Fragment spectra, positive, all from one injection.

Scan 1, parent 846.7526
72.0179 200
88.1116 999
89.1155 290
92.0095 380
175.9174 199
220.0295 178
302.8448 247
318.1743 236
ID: Ion formula C53H100NO6+; adduct and structure open. This scan alone may not settle the call. tR 24.0 min. Energy setting: 30.

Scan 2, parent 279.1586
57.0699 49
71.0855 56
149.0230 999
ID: Tentatively MEHP, CCCCC(CC)COC(=O)c1ccccc1C(=O)O (C16H22O4, [M+H]+). tR 24.0 min. Energy setting: 30.
Annotated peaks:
m/z 57.0699 C4H9+
m/z 71.0855 C5H11+
m/z 149.0230 C8H5O3+
Structure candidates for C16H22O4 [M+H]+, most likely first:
MEHP, CCCCC(CC)COC(=O)c1ccccc1C(=O)O: 0.66
Octyl hydrogen phthalate, CCCCCCCCOC(=O)c1ccccc1C(=O)O: 0.04
other: 0.30

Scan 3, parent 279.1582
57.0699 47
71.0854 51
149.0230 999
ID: Tentatively MEHP, CCCCC(CC)COC(=O)c1ccccc1C(=O)O (C16H22O4, [M+H]+). tR 24.1 min. Energy setting: 30.
Annotated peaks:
m/z 57.0699 C4H9+
m/z 71.0854 C5H11+
m/z 149.0230 C8H5O3+
Structure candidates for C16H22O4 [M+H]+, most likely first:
MEHP, CCCCC(CC)COC(=O)c1ccccc1C(=O)O: 0.66
Octyl hydrogen phthalate, CCCCCCCCOC(=O)c1ccccc1C(=O)O: 0.04
other: 0.30

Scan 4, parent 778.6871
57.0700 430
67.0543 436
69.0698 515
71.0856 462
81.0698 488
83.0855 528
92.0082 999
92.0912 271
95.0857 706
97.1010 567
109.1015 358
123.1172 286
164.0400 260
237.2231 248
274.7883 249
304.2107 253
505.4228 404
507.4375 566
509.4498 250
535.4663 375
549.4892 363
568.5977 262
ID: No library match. Formula: undetermined. By mass alone: 109.1015 C8H13+, 97.1010 C7H13+, 95.0857 C7H11+, 83.0855 C6H11+, 81.0698 C6H9+, 71.0856 C5H11+, 69.0698 C5H9+, 67.0543 C5H7+, 57.0700 C4H9+. tR 24.1 min. Energy setting: 30.

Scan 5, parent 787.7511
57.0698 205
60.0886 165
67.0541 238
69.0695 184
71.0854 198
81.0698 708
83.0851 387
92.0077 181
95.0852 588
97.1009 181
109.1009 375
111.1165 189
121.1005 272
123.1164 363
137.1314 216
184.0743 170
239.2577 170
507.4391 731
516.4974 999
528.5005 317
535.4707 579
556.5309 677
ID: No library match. Formula: undetermined. By mass alone: 123.1164 C9H15+, 121.1005 C9H13+, 111.1165 C8H15+, 109.1009 C8H13+, 97.1009 C7H13+, 95.0852 C7H11+, 83.0851 C6H11+, 81.0698 C6H9+, 71.0854 C5H11+, 69.0695 C5H9+, 67.0541 C5H7+, 57.0698 C4H9+. tR 24.1 min. Energy setting: 30.

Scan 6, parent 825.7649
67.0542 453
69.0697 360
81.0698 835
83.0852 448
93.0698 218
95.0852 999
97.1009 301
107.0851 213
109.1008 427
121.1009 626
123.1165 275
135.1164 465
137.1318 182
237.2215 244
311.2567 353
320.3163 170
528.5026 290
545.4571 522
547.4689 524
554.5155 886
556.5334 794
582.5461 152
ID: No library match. Formula: undetermined. By mass alone: 137.1318 C10H17+, 135.1164 C10H15+, 123.1165 C9H15+, 121.1009 C9H13+, 109.1008 C8H13+, 107.0851 C8H11+, 97.1009 C7H13+, 95.0852 C7H11+, 93.0698 C7H9+, 83.0852 C6H11+, 81.0698 C6H9+, 69.0697 C5H9+, 67.0542 C5H7+. tR 24.1 min. Energy setting: 30.

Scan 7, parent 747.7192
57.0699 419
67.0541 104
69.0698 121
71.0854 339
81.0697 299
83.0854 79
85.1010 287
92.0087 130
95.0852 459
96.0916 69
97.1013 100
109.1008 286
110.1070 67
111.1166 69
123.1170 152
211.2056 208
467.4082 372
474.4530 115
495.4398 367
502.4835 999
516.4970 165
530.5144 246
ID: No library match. Formula: undetermined. By mass alone: 123.1170 C9H15+, 111.1166 C8H15+, 109.1008 C8H13+, 97.1013 C7H13+, 95.0852 C7H11+, 85.1010 C6H13+, 83.0854 C6H11+, 81.0697 C6H9+, 71.0854 C5H11+, 69.0698 C5H9+, 67.0541 C5H7+, 57.0699 C4H9+. tR 23.9 min. Energy setting: 30.

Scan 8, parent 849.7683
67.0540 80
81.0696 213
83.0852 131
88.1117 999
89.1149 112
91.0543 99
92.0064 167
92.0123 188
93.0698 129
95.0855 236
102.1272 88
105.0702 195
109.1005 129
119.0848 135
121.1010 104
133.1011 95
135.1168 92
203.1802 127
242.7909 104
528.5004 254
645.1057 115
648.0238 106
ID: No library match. Formula: undetermined. By mass alone: 135.1168 C10H15+, 133.1011 C10H13+, 121.1010 C9H13+, 119.0848 C9H11+, 109.1005 C8H13+, 102.1272 C6H16N+, 95.0855 C7H11+, 93.0698 C7H9+, 91.0543 C7H7+, 88.1117 C5H14N+, 83.0852 C6H11+, 81.0696 C6H9+, 67.0540 C5H7+. tR 23.9 min. Energy setting: 30.

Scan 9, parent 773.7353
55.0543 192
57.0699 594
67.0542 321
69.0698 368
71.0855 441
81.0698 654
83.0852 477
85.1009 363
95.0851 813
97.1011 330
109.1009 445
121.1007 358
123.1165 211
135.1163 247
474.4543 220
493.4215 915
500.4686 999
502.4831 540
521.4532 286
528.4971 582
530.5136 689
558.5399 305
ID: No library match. Formula: undetermined. By mass alone: 135.1163 C10H15+, 123.1165 C9H15+, 121.1007 C9H13+, 109.1009 C8H13+, 97.1011 C7H13+, 95.0851 C7H11+, 85.1009 C6H13+, 83.0852 C6H11+, 81.0698 C6H9+, 71.0855 C5H11+, 69.0698 C5H9+, 67.0542 C5H7+, 57.0699 C4H9+, 55.0543 C4H7+. tR 24.1 min. Energy setting: 30.

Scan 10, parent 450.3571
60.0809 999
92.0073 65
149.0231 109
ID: Ion formula C27H48NO4+; adduct and structure open. This scan alone may not settle the call. tR 24.0 min. Energy setting: 30.
Annotated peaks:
m/z 60.0809 C3H10N+
m/z 149.0231 C8H5O3+

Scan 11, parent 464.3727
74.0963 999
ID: Ion formula probably C28H50NO4+. tR 24.0 min. Energy setting: 30.
Annotated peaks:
m/z 74.0963 C4H12N+

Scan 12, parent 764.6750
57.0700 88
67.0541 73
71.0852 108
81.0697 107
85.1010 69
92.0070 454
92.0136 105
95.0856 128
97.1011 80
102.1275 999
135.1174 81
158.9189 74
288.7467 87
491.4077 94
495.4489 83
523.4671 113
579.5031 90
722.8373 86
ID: Ion formula probably C47H90NO6+. tR 23.9 min. Energy setting: 30.
Annotated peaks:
m/z 57.0700 C4H9+
m/z 67.0541 C5H7+
m/z 71.0852 C5H11+
m/z 81.0697 C6H9+
m/z 85.1010 C6H13+
m/z 95.0856 C7H11+
m/z 97.1011 C7H13+
m/z 135.1174 C10H15+
m/z 491.4077 C31H55O4+

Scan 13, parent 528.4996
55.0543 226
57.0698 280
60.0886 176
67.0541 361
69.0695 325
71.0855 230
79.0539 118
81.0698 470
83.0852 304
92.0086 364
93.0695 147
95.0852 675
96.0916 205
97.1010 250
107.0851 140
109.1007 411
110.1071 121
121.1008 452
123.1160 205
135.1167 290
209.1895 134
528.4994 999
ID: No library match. Tentative formulas, best first: C32H66NO4+ 0.48. By mass alone: 135.1167 C10H15+, 123.1160 C9H15+, 121.1008 C9H13+, 109.1007 C8H13+, 107.0851 C8H11+, 97.1010 C7H13+, 95.0852 C7H11+, 93.0695 C7H9+, 83.0852 C6H11+, 81.0698 C6H9+, 79.0539 C6H7+, 71.0855 C5H11+, 69.0695 C5H9+, 67.0541 C5H7+, 57.0698 C4H9+, 55.0543 C4H7+. tR 24.0 min. Energy setting: 30.

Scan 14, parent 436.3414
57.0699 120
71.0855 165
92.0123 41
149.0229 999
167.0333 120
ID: C26H46NO4+; most likely C26H42O4 as [M+NH4]+. No structure assigned. tR 23.9 min. Energy setting: 30.
Annotated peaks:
m/z 57.0699 C4H9+
m/z 71.0855 C5H11+
m/z 149.0229 C8H5O3+
m/z 167.0333 C8H7O4+
Structure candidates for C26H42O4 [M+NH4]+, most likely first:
Dinonyl phthalate, CCCCCCCCCOC(=O)c1ccccc1C(=O)OCCCCCCCCC: 0.11
Octyl decyl phthalate, CCCCCCCCCCOC(=O)c1ccccc1C(=O)OCCCCCCCC: 0.05
1-O-heptyl 2-O-undecyl benzene-1,2-dicarboxylate, CCCCCCCCCCCOC(=O)c1ccccc1C(=O)OCCCCCCC: 0.04
bis(2-ethylheptyl) benzene-1,2-dicarboxylate, CCCCCC(CC)COC(=O)c1ccccc1C(=O)OCC(CC)CCCCC: 0.03
other: 0.77

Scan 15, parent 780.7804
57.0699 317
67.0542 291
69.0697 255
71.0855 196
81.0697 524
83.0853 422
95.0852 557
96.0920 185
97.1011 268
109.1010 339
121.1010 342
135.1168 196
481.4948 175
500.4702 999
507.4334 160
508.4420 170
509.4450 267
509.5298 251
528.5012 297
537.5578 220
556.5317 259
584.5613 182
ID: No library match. Formula: undetermined. By mass alone: 135.1168 C10H15+, 121.1010 C9H13+, 109.1010 C8H13+, 97.1011 C7H13+, 95.0852 C7H11+, 83.0853 C6H11+, 81.0697 C6H9+, 71.0855 C5H11+, 69.0697 C5H9+, 67.0542 C5H7+, 57.0699 C4H9+. tR 23.9 min. Energy setting: 30.

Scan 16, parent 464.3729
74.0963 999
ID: Ion formula probably C28H50NO4+. tR 23.9 min. Energy setting: 30.
Annotated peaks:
m/z 74.0963 C4H12N+

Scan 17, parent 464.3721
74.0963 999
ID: Ion formula probably C28H50NO4+. tR 24.1 min. Energy setting: 30.
Annotated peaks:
m/z 74.0963 C4H12N+

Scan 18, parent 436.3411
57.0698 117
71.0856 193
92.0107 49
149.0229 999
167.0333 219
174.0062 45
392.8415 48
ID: C26H46NO4+; most likely C26H42O4 as [M+NH4]+. No structure assigned. tR 24.1 min. Energy setting: 30.
Annotated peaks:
m/z 57.0698 C4H9+
m/z 71.0856 C5H11+
m/z 149.0229 C8H5O3+
m/z 167.0333 C8H7O4+
Structure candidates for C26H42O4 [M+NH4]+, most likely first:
Dinonyl phthalate, CCCCCCCCCOC(=O)c1ccccc1C(=O)OCCCCCCCCC: 0.11
Octyl decyl phthalate, CCCCCCCCCCOC(=O)c1ccccc1C(=O)OCCCCCCCC: 0.05
1-O-heptyl 2-O-undecyl benzene-1,2-dicarboxylate, CCCCCCCCCCCOC(=O)c1ccccc1C(=O)OCCCCCCC: 0.04
bis(2-ethylheptyl) benzene-1,2-dicarboxylate, CCCCCC(CC)COC(=O)c1ccccc1C(=O)OCC(CC)CCCCC: 0.03
other: 0.77

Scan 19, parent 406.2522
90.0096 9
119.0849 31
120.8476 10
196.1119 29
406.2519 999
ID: Tentatively diAMS, CC(C)(c1ccccc1)c1ccc(Nc2ccc(C(C)(C)c3ccccc3)cc2)cc1 (C30H31N, [M+H]+). tR 23.9 min. Energy setting: 30.
Annotated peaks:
m/z 119.0849 C9H11+
m/z 196.1119 C14H14N+
m/z 406.2519 precursor
Structure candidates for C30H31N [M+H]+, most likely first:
diAMS, CC(C)(c1ccccc1)c1ccc(Nc2ccc(C(C)(C)c3ccccc3)cc2)cc1: 0.67
CC(C)(c1ccccc1)c1ccc(Nc2cccc(C(C)(C)c3ccccc3)c2)cc1: 0.07
other: 0.26

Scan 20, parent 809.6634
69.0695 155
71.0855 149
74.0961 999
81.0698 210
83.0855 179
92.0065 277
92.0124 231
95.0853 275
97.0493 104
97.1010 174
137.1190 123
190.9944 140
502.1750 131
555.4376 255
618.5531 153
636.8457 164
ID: Ion formula C50H90NaO6+; adduct and structure open. Another ion of the same compound would help confirm this. tR 23.9 min. Energy setting: 30.

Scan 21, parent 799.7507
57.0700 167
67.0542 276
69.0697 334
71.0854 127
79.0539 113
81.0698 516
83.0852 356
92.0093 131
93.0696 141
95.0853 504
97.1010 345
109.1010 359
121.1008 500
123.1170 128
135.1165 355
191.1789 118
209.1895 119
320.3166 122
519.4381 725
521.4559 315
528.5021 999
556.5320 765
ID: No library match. Formula: undetermined. By mass alone: 135.1165 C10H15+, 123.1170 C9H15+, 121.1008 C9H13+, 109.1010 C8H13+, 97.1010 C7H13+, 95.0853 C7H11+, 93.0696 C7H9+, 83.0852 C6H11+, 81.0698 C6H9+, 79.0539 C6H7+, 71.0854 C5H11+, 69.0697 C5H9+, 67.0542 C5H7+, 57.0700 C4H9+. tR 24.1 min. Energy setting: 30.

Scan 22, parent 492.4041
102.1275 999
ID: Ion formula probably C30H54NO4+. tR 24.0 min. Energy setting: 30.

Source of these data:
Source: Mus musculus
Instrument: Thermo Q Exactive Orbitrap
Time: 96 h
Genotype: Bckdha knockout
Treatment: iso-FA 16:0[D7] tracer
Cobalamin: 500 nM
Strain: 3T3-L1
Material: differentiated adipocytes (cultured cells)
Dose: 100 uM
Dataset: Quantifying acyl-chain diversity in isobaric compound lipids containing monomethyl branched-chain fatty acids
